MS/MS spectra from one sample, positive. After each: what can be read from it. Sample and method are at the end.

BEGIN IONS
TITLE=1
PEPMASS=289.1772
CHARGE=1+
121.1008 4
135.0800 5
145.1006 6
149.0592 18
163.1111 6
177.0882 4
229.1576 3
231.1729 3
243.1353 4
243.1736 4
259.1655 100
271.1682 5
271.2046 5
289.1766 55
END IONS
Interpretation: Losses from the precursor: CH2O to 259.1655. Fragments with one fitting formula: 145.1006 C11H13+. RT 617 s.

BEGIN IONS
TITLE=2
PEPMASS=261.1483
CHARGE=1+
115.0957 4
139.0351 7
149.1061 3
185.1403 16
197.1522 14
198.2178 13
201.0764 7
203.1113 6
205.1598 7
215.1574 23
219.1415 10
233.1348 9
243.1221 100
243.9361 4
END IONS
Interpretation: Composition C16H21O3+; not identified further. A better scan would help confirm this. Much of the strong signal is not assigned to this ion. RT 626 s.

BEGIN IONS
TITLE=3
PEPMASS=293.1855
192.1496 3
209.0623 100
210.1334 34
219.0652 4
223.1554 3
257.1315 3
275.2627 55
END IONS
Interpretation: Tentative composition C16H25N2O3+. A better scan would help confirm this. RT 536 s.

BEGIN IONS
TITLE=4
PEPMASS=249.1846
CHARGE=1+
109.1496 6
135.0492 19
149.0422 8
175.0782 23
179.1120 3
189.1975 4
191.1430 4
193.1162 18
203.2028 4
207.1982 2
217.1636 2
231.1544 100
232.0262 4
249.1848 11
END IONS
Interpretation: Composition C16H25O2+; not identified further. A better scan would help confirm this. Much of the strong signal is not assigned to this ion. RT 583 s.

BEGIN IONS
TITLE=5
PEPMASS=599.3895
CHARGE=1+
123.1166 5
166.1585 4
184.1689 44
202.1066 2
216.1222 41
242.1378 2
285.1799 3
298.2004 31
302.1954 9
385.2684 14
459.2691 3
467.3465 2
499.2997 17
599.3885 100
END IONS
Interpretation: Candidate ion formulas, none certain: C31H55N2O9+ (score 0.08, explains 100%). Fragments with one fitting formula: 166.1585 C11H20N+, 123.1166 C9H15+. RT 628 s.

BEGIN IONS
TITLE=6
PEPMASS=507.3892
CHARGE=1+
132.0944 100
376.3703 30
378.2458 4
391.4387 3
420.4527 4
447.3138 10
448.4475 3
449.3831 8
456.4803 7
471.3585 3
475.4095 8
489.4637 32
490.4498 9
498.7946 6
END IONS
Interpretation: Tentative composition C28H51N4O4+. A better scan would help confirm this. RT 503 s.

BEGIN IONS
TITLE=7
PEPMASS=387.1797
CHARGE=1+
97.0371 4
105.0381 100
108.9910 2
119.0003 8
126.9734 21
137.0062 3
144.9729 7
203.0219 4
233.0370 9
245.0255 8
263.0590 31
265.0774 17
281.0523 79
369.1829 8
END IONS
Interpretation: Tentative composition C22H27O6+. Much of the strong signal is not assigned to this ion. RT 477 s.

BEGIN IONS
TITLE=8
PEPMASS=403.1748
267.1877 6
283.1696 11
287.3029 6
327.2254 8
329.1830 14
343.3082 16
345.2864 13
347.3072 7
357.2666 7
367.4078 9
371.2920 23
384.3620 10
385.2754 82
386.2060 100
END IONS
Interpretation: Tentative composition C22H27O7+. RT 452 s.

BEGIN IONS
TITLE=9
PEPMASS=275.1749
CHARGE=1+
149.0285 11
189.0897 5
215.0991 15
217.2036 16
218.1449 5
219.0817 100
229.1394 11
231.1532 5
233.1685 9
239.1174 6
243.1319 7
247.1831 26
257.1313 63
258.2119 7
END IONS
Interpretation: Tentative composition C16H23N2O2+. Another ion of the same compound would help confirm this. RT 475 s.

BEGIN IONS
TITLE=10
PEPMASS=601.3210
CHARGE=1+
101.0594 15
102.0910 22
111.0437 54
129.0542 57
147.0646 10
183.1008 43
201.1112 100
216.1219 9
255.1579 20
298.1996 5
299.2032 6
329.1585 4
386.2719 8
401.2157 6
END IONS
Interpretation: Likely (AA-BD)3 cyclic, O=C1CCCCC(=O)OCCCCOC(=O)CCCCC(=O)OCCCCOC(=O)CCCCC(=O)OCCCCO1 or a close isomer (C30H48O12, [M+H]+). (p = 0.78). RT 585 s.
Peaks: 401.2157 C20H33O8+ | 329.1585 C16H25O7+ | 255.1579 C14H23O4+ | 201.1112 C10H17O4+ | 183.1008 C10H15O3+ | 147.0646 C6H11O4+ | 129.0542 C6H9O3+ | 111.0437 C6H7O2+ | 101.0594 C5H9O2+
Ranked candidates for C30H48O12 [M+H]+: (AA-BD)3 cyclic, O=C1CCCCC(=O)OCCCCOC(=O)CCCCC(=O)OCCCCOC(=O)CCCCC(=O)OCCCCO1 (0.17) | something else (0.83)

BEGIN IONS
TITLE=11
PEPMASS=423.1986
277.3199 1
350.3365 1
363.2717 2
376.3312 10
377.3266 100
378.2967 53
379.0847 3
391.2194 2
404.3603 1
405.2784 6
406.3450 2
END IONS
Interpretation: Tentative composition C20H32NaO8+. Another ion of the same compound would help confirm this. Much of the strong signal is not assigned to this ion. RT 469 s.

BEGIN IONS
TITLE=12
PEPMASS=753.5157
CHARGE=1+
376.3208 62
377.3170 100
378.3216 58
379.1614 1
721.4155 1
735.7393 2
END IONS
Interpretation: Candidate ion formulas, none certain: C41H74N2O8P+ (score 0.09, explains 91%). RT 492 s.

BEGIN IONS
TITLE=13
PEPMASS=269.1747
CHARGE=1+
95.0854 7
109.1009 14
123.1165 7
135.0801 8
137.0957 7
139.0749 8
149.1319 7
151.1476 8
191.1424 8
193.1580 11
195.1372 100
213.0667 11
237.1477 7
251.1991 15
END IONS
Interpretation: Likely formula C15H24O4 ([M+H]+, ion C15H25O4+). (p = 0.88). RT 570 s.
Peaks: 237.1477 C14H21O3+ loss of CH4O | 195.1372 C12H19O2+ loss of C3H6O2 | 193.1580 C13H21O+ loss of C2H4O3 | 191.1424 C13H19O+ loss of C2H6O3 | 151.1476 C11H19+ | 149.1319 C11H17+ | 139.0749 C8H11O2+ | 137.0957 C9H13O+ | 135.0801 C9H11O+ | 123.1165 C9H15+ | 109.1009 C8H13+ | 95.0854 C7H11+

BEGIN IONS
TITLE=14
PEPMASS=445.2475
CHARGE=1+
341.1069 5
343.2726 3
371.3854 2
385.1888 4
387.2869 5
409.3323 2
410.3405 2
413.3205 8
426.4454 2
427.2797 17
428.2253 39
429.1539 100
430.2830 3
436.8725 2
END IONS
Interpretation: Tentative composition C28H33N2O3+. Much of the strong signal is not assigned to this ion. RT 622 s.

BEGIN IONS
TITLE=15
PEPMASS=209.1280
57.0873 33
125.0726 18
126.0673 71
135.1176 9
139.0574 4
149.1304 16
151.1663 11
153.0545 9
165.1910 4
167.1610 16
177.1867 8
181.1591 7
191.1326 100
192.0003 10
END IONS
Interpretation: Composition C11H17N2O2+; not identified further. A better scan would help confirm this. Much of the strong signal is not assigned to this ion. RT 513 s.

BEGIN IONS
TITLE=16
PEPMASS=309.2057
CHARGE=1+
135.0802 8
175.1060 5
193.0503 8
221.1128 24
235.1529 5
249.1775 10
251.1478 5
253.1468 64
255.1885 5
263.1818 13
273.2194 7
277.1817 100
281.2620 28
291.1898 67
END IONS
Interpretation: Tentative composition C18H29O4+. Much of the strong signal is not assigned to this ion. RT 617 s.

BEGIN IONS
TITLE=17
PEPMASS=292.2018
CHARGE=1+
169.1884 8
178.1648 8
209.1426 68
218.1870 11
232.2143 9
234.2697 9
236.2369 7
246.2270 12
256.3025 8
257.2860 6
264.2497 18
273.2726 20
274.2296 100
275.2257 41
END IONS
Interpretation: Tentative composition C16H26N3O2+. A better scan would help confirm this. RT 471 s.

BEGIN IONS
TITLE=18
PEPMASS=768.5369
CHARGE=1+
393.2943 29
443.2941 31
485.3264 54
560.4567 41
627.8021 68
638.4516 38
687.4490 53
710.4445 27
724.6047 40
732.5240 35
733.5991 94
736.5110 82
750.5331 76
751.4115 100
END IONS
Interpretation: Losses from the precursor: CH4O to 736.5110. RT 466 s.

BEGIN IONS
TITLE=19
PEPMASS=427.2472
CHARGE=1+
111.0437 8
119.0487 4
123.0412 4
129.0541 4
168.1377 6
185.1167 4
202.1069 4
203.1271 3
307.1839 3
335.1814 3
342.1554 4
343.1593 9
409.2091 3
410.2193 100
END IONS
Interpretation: Losses from the precursor: NH3 to 410.2193. RT 574 s.

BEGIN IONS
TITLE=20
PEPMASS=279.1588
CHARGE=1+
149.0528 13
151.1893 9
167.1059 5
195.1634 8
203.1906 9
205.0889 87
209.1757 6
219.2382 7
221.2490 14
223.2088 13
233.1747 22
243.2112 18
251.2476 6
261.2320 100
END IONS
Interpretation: Composition C16H23O4+; not identified further. A better scan would help confirm this. Much of the strong signal is not assigned to this ion. RT 627 s.

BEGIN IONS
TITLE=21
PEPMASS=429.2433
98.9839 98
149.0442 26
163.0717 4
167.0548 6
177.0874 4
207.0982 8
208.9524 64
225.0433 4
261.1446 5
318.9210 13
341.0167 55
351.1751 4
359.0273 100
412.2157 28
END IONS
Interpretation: Reads as siloxane background ion. (p = 0.95). RT 587 s.

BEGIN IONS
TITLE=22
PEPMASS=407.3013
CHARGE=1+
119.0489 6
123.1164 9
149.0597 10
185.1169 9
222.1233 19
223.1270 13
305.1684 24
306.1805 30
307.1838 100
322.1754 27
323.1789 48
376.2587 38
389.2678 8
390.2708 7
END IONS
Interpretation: Losses from the precursor: CH5N to 376.2587. Fragments with one fitting formula: 123.1164 C9H15+. RT 606 s.

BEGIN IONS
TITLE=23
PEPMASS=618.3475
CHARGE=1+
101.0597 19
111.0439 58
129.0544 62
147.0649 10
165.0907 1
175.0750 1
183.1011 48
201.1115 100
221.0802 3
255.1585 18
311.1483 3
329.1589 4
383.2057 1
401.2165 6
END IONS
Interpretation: Likely (AA-BD)3 cyclic, O=C1CCCCC(=O)OCCCCOC(=O)CCCCC(=O)OCCCCOC(=O)CCCCC(=O)OCCCCO1 (C30H48O12, [M+NH4]+). Likely class: Carboxylic acids and derivatives. (p = 0.82). RT 577 s.
Peaks: 401.2165 C20H33O8+ | 255.1585 C14H23O4+ | 201.1115 C10H17O4+ | 183.1011 C10H15O3+ | 147.0649 C6H11O4+ | 129.0544 C6H9O3+ | 111.0439 C6H7O2+ | 101.0597 C5H9O2+
Ranked candidates for C30H48O12 [M+NH4]+: (AA-BD)3 cyclic, O=C1CCCCC(=O)OCCCCOC(=O)CCCCC(=O)OCCCCOC(=O)CCCCC(=O)OCCCCO1 (0.82) | something else (0.18)

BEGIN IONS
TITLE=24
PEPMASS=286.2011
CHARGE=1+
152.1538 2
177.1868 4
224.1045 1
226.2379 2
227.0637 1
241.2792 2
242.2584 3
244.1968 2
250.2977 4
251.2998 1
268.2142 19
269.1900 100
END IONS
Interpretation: Tentative composition C15H28NO4+. A better scan would help confirm this. Much of the strong signal is not assigned to this ion. RT 570 s.

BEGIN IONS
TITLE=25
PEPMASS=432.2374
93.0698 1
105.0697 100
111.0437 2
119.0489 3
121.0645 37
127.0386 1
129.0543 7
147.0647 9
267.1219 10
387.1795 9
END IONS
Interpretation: Tentative composition C24H34NO6+. (p = 0.85). RT 489 s.
Peaks: 387.1795 C22H27O6+ loss of C2H7N | 267.1219 C14H19O5+ | 147.0647 C6H11O4+ | 129.0543 C6H9O3+ | 121.0645 C8H9O+ | 105.0697 C8H9+

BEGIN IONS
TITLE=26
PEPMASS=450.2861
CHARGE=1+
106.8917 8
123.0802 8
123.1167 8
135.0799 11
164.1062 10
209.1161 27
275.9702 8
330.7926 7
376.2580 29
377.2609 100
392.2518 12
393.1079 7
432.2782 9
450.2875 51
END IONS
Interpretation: Fragments with one fitting formula: 123.1167 C9H15+. RT 630 s.

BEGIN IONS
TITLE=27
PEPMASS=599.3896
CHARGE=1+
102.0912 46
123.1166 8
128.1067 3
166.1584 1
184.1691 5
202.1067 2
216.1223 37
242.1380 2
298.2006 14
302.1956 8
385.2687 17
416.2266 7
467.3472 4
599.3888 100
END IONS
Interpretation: Candidate ion formulas, none certain: C31H55N2O9+ (score 0.11, explains 100%). Fragments with one fitting formula: 123.1166 C9H15+. RT 563 s.

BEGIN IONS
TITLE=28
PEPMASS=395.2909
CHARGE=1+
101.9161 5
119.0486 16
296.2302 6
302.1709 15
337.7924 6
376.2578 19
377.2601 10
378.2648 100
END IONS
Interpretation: Candidate ion formulas, none certain: C22H39N2O4+ (score 0.83, explains 43%). Under C22H39N2O4+: fragment formulas: 378.2648 C22H36NO4+, 119.0486 C8H7O+. Losses from the precursor: NH3 to 378.2648. RT 535 s.

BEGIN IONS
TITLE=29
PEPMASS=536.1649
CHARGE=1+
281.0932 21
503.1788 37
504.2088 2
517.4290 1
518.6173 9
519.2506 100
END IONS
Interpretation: Reads as siloxane background ion. A better scan would help confirm this. (p = 0.93). RT 592 s.

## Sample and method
Organism: Homo sapiens
MS platform: LTQ Orbitrap Velos
This injection: method: lipidomics LC-MS/MS, HSST3 column, positive mode; treatment: mock infection (control); time: 0 h; material: primary lung fibroblasts
Data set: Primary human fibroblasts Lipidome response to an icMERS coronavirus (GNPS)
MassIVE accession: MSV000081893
